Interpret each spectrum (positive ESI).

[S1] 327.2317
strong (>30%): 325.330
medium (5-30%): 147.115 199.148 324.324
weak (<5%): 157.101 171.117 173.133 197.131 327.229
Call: Tentative composition C22H31O2+. Some main peaks are unassigned, so the spectrum may be mixed. Retention time: 347 s.

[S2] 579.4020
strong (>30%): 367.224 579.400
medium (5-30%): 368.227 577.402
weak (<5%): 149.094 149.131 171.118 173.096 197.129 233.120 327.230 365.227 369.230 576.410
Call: Tentative composition C35H56NaO5+. This ion alone may not settle the call. Estimated probability 0.86. Retention time: 351 s.

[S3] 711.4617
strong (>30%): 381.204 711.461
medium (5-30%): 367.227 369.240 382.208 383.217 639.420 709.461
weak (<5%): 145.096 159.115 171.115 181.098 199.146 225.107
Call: No confident formula. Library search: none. Retention time: 352 s.

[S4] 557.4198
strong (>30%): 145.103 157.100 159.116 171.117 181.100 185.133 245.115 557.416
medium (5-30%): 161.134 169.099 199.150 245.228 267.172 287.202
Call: Fragment formulas: 245.115 C15H17O3+, 181.100 C14H13+. The ion is C35H57O5+. Retention time: 358 s.

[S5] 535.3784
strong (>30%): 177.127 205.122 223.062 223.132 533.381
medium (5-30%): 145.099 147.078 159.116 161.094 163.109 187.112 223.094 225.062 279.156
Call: No confident formula. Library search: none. Retention time: 361 s.

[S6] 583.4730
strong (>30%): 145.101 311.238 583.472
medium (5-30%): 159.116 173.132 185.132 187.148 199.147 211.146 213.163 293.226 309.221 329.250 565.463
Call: Fragments: 309.221 C22H29O+, 293.226 C22H29+, 213.163 C16H21+, 199.147 C15H19+. The ion is C38H63O4+. Likely class: Fatty Acyls. Estimated probability 0.99. Retention time: 361 s.

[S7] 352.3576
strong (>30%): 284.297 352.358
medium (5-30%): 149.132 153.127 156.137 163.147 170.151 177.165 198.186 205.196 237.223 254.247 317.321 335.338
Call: The ion is C23H46NO+. This scan alone may not settle the call. Retention time: 368 s.

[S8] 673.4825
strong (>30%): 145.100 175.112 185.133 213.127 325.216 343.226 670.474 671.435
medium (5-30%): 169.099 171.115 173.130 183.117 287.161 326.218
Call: No confident formula. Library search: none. Retention time: 372 s.

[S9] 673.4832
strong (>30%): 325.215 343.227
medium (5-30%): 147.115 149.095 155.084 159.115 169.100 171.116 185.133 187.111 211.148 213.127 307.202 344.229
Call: Small ions: 155.084 C12H11+. No confident formula. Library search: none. Retention time: 375 s.

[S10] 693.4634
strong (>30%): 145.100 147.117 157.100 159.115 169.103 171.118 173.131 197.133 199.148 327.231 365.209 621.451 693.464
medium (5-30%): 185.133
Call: No confident formula. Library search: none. Retention time: 376 s.

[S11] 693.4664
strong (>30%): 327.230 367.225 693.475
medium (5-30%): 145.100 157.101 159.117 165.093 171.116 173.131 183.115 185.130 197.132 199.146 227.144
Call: No confident formula. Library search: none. Retention time: 385 s.

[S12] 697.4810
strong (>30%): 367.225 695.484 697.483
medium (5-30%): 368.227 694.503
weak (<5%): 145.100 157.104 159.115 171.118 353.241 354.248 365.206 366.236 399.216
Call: No confident formula. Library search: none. Retention time: 387 s.

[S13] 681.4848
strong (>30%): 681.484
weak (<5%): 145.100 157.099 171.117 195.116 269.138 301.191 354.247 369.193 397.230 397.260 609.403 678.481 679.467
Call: No confident formula. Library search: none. Retention time: 388 s.

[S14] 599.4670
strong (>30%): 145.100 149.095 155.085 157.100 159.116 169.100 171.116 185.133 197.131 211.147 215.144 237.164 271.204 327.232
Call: Main product ions: 271.204 C19H27O+, 237.164 C18H21+. Likely formula C38H62O5 ([M+H]+, ion C38H63O5+). Estimated probability 0.84. Retention time: 392 s.

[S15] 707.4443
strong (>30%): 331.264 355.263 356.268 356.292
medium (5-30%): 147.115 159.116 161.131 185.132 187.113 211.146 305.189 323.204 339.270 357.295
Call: No confident formula. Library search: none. Retention time: 394 s.

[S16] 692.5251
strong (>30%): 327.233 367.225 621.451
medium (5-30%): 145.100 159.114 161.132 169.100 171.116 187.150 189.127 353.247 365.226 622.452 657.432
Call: No confident formula. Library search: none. Retention time: 396 s.

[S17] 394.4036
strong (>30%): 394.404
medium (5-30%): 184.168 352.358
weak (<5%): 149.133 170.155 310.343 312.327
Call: The ion is C26H52NO+. This scan alone may not settle the call. Retention time: 411 s.

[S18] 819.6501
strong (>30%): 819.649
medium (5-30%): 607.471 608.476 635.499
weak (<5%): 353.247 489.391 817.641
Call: Fragments: 635.499 C42H67O4+, 607.471 C40H63O4+. Tentative composition C53H87O6+. Retention time: 557 s.

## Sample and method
Instrument: maXis
Study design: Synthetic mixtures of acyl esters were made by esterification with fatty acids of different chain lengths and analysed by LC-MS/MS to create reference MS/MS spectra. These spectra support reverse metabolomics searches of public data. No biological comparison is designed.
Preparation in this study: Chemically synthesized acyl ester mixtures; LC-MS/MS on Bruker maXis HD Q-ToF, Kinetex polar C18 column, water/acetonitrile with 0.1% formic acid gradient, positive mode.
Run type: standard
Method: LC-MS/MS, maXis Q-ToF, positive mode
Material: synthetic acyl ester mixture with fatty acid C22:5
Data set: Synthetic mixtures of acyl esters
Accession: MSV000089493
